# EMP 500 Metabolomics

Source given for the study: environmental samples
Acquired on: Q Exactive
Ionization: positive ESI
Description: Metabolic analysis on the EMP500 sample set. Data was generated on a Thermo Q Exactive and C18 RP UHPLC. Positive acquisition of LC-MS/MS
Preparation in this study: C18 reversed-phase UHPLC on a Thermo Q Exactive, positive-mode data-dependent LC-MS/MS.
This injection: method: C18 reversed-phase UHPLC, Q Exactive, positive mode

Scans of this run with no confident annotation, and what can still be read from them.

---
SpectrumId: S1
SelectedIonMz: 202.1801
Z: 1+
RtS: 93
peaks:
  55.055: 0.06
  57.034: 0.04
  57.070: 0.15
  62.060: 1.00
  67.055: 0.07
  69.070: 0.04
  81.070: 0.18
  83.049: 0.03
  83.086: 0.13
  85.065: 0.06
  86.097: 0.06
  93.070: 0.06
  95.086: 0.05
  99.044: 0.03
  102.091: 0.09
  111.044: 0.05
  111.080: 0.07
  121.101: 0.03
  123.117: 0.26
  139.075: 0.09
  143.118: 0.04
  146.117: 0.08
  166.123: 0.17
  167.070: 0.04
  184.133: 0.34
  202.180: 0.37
[M+H]+ of C11H23NO2, probably 4-Hydroxy-1-(2-hydroxyethyl)-2,2,6,6-tetramethylpiperidine, CC1(C)CC(O)CC(C)(C)N1CCO. Confidence 0.78.
Candidates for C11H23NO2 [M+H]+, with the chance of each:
  4-Hydroxy-1-(2-hydroxyethyl)-2,2,6,6-tetramethylpiperidine, CC1(C)CC(O)CC(C)(C)N1CCO: 0.78
  other: 0.22

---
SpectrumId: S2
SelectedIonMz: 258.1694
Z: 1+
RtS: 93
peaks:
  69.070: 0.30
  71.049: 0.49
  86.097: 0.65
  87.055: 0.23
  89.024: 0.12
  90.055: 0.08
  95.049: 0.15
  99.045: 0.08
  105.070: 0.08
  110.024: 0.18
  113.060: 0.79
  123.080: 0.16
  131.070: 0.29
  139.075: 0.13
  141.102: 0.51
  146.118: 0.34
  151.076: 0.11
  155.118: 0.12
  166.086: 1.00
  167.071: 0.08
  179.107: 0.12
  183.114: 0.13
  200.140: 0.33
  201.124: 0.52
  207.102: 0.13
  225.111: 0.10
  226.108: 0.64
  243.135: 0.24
Best ion formula, uncertain: C13H24NO4+. Another ion of the same compound would help confirm this.

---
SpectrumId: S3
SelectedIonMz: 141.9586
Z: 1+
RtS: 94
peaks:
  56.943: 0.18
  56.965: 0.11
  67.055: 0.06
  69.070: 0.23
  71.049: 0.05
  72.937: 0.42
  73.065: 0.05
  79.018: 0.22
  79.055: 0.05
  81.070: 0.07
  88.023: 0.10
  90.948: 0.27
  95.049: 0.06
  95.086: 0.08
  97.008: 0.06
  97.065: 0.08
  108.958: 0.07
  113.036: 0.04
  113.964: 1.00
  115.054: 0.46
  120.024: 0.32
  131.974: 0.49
Likely inorganic or metal-containing ion. Confidence 0.80.

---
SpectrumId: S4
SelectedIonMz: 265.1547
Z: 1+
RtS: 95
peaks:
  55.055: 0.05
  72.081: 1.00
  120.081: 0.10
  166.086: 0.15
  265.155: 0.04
[M+H]+ of C14H20N2O3; probably Valylphenylalanine, CC(C)C(N)C(=O)NC(Cc1ccccc1)C(=O)O or a near isomer. Class: Carboxylic acids and derivatives. Confidence 0.77.
Candidates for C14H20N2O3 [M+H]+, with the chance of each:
  Valylphenylalanine, CC(C)C(N)C(=O)NC(Cc1ccccc1)C(=O)O: 0.77
  other: 0.23

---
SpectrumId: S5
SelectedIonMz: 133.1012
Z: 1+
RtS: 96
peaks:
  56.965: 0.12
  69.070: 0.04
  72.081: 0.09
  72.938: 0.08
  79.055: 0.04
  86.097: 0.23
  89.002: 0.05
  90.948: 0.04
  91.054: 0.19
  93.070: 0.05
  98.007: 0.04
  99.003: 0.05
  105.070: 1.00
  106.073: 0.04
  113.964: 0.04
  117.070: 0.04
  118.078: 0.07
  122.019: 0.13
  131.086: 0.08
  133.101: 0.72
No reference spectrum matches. No confident formula. Losses from the precursor: C2H4 to 105.070, C3H6 to 91.054. Fragments with one fitting formula: 105.070 C8H9+, 91.054 C7H7+.

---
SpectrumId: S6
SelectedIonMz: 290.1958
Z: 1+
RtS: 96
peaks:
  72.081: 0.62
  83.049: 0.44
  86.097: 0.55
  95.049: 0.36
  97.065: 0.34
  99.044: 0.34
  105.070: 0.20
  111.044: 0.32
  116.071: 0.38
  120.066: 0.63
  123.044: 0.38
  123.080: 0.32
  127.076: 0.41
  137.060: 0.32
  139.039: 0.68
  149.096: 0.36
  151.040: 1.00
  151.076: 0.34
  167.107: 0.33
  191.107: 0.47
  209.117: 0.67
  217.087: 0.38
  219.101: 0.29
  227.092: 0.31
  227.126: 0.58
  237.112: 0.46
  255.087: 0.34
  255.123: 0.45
Best ion formula, uncertain: C14H28NO5+. Confidence 0.58.

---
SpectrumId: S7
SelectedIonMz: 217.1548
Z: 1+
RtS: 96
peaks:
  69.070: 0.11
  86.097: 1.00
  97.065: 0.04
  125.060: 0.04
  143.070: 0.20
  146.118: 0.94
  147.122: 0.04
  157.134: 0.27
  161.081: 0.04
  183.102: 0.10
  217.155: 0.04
Ion C10H21N2O3+, likely [M+H]+ of C10H20N2O3; structure open. Confidence 0.78.

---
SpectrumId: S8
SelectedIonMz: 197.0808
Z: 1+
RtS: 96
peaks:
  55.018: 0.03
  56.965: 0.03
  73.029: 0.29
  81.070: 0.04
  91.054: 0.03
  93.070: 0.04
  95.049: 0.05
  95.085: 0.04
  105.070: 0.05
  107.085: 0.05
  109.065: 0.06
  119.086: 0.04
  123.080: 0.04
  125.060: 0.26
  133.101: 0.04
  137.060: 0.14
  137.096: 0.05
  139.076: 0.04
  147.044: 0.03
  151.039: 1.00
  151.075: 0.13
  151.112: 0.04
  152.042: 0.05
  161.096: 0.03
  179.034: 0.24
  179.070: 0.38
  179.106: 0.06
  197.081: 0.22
Tentatively beta-Hydroxypropiovanillone, COc1cc(C(=O)CCO)ccc1O (C10H12O4, [M+H]+). Confidence 0.54.
Candidates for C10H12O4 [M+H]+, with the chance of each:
  beta-Hydroxypropiovanillone, COc1cc(C(=O)CCO)ccc1O: 0.54
  3-hydroxy-1-(3-hydroxy-4-methoxyphenyl)propan-1-one, COc1ccc(C(=O)CCO)cc1O: 0.03
  other: 0.43

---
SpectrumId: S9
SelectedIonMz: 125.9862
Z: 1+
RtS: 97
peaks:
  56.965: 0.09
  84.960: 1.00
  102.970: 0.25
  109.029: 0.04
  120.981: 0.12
Reads as calcium adduct ion (CaC3H4NO2+). Confidence 0.65.

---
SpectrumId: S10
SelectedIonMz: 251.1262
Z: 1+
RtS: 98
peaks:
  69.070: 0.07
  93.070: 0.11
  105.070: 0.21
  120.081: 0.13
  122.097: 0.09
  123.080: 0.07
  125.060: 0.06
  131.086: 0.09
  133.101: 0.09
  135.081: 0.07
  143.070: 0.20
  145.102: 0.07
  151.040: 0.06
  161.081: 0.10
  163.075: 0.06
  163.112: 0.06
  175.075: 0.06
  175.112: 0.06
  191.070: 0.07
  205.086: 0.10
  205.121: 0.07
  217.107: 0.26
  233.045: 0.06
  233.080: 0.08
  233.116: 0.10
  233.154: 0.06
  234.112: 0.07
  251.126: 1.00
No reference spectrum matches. No confident formula. Losses from the precursor: H2O to 233.116, CH2O2 to 205.121, C2H6O to 205.086. Fragments with one fitting formula: 143.070 C7H11O3+, 122.097 C8H12N+, 120.081 C8H10N+, 105.070 C8H9+, 93.070 C7H9+.

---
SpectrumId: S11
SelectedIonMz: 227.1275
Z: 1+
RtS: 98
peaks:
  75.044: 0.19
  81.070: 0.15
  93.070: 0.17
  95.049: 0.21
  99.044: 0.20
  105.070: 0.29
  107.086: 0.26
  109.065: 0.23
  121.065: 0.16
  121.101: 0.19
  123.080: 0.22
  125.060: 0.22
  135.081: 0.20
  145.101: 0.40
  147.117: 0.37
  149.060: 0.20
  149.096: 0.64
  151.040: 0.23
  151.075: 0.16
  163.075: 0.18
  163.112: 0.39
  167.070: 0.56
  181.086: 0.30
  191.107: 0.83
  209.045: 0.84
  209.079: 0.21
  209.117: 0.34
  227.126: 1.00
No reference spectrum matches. No confident formula. Losses from the precursor: H2O to 209.117, 2 H2O to 191.107, C2H6O to 181.086, CH2O2 + H2O to 163.112. Fragments with one fitting formula: 163.112 C11H15O+, 149.096 C10H13O+, 109.065 C7H9O+, 107.086 C8H11+, 105.070 C8H9+.

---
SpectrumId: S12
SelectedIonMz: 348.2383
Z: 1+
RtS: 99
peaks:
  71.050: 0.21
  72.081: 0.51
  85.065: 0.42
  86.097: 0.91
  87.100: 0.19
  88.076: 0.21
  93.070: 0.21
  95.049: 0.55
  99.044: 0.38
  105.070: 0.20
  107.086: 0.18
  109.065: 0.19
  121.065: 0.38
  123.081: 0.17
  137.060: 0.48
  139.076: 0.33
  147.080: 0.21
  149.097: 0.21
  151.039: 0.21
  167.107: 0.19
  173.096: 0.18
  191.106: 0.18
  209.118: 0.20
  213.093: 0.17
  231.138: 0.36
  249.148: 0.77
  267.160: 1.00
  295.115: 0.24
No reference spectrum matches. Formula candidates: C17H34NO6+, score 0.80. Fragments with one fitting formula: 99.044 C5H7O2+, 95.049 C6H7O+, 86.097 C5H12N+, 85.065 C5H9O+, 72.081 C4H10N+.

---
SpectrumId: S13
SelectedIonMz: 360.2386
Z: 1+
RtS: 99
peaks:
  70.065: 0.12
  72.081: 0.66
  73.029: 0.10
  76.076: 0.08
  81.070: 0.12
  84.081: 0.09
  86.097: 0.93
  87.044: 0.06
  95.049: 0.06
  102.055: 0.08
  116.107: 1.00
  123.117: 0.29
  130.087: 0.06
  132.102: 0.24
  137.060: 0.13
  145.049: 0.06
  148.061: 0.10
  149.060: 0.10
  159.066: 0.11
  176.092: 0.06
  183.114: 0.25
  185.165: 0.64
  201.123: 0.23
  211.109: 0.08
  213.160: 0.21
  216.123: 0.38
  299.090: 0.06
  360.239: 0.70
Ion C18H34NO6+, likely [M+H]+ of C18H33NO6; structure open. A better scan would help confirm this. Confidence 0.83.

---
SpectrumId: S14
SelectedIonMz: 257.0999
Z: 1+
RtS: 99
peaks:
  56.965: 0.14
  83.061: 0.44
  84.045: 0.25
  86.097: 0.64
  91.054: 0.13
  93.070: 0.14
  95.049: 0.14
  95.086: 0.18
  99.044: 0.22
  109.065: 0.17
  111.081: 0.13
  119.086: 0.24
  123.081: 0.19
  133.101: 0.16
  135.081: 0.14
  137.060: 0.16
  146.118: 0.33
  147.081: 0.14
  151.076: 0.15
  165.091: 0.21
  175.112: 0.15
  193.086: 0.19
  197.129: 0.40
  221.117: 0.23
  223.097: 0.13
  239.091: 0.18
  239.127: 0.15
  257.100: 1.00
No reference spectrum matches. No confident formula. Fragments with one fitting formula: 119.086 C9H11+, 99.044 C5H7O2+, 86.097 C5H12N+, 84.045 C4H6NO+, 83.061 C4H7N2+.

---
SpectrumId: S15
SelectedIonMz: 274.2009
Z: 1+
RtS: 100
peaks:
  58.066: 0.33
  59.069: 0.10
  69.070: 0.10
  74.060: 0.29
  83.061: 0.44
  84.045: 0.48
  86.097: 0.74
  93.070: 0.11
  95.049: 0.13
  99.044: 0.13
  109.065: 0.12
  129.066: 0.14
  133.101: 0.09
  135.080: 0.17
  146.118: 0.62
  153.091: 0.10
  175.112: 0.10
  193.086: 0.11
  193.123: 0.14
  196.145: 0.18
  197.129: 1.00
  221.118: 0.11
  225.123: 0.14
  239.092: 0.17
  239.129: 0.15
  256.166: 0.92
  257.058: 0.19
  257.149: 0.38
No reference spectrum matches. No confident formula. Fragments with one fitting formula: 86.097 C5H12N+, 84.045 C4H6NO+, 83.061 C4H7N2+, 74.060 C3H8NO+, 58.066 C3H8N+.

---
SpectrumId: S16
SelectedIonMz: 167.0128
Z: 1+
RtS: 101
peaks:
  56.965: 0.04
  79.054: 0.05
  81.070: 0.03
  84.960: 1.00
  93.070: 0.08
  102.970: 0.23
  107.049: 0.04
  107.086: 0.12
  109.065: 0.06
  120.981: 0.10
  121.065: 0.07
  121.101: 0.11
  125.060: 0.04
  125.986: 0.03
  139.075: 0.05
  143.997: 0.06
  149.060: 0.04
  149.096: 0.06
Reads as calcium adduct ion (CaC5H7N2O2+). A better scan would help confirm this. Confidence 0.87.

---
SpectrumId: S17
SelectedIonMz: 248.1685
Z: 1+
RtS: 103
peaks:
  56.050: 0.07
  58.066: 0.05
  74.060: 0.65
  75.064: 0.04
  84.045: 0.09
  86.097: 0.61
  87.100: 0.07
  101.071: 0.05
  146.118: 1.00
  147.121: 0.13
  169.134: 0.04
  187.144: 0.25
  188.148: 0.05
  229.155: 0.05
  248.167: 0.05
Ion C11H23N2O4+, likely [M+H]+ of C11H22N2O4; structure open. Class: Carboxylic acids and derivatives. What was isolated is the M+1 isotope of that ion. Confidence 0.89.

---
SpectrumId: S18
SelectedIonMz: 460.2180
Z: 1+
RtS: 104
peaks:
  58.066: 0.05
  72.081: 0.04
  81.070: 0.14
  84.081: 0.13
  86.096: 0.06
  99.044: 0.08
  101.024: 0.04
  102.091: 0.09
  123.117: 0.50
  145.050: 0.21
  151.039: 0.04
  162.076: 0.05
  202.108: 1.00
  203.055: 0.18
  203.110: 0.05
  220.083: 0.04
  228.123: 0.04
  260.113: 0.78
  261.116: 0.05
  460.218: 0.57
Best ion formula, uncertain: C21H34NO10+. Confidence 0.58.
Candidates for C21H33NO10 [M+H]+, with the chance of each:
  CC1(C)CC(OC(=O)CCC(=O)O)CC(C)(C)N1CCOC(=O)CCC(=O)OCC(=O)O (in silico): 0.11
  other: 0.89

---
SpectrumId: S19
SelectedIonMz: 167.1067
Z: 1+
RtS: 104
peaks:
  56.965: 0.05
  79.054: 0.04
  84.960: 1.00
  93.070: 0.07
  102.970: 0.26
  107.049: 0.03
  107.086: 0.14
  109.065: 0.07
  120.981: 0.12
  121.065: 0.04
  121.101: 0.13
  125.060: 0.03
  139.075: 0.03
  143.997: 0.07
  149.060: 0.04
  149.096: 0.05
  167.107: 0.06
Ion C10H15O2+, likely [M+H]+ of C10H14O2; structure open. Much of the strong signal is not assigned to this ion.
